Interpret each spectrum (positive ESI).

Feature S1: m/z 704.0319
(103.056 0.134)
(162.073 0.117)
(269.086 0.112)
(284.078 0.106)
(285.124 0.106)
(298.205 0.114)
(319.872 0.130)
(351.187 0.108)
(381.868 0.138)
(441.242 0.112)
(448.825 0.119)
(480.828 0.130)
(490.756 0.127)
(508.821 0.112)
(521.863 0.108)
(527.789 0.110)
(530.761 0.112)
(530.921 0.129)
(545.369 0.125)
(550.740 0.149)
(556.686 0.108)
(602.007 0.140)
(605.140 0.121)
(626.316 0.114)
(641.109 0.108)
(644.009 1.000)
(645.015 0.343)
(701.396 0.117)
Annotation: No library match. No confident formula. Neutral losses: C2H4O2 to 644.009. Elutes at 4.1 min.

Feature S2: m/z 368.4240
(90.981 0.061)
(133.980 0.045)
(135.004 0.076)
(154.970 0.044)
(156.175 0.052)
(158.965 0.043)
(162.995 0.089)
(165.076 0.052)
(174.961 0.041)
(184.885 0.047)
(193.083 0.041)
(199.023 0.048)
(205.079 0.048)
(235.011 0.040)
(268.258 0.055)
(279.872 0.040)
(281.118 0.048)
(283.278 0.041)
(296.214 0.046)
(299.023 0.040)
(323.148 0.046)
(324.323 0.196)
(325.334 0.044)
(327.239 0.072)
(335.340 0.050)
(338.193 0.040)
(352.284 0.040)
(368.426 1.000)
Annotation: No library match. No confident formula. Low-mass fragments fit 165.076 C6H13O5+, 156.175 C10H22N+. Elutes at 11.1 min.

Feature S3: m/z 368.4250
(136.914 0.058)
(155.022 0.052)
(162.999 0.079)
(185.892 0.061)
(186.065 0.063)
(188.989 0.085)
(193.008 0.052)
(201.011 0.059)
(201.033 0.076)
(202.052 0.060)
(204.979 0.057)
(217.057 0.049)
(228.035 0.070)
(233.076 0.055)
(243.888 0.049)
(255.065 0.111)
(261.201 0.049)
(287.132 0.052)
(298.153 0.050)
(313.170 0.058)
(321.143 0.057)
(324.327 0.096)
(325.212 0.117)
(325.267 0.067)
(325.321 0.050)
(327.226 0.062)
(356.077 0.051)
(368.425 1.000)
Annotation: Tentative composition C25H54N+. Elutes at 12.8 min.

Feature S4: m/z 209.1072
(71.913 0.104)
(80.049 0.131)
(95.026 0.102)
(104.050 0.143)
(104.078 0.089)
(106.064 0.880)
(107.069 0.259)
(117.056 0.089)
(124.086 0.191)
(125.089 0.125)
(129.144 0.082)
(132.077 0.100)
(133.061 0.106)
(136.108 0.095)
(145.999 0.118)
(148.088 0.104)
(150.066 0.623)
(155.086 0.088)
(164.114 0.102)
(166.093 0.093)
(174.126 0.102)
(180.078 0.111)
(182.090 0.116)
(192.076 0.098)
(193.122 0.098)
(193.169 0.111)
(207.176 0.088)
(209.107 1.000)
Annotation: C14H13N2+; most likely C14H12N2 as [M+H]+. No structure assigned. Much of the strong signal is not assigned to this ion. Elutes at 14.0 min.

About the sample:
Instrument: maXis
Run type: blank
Method: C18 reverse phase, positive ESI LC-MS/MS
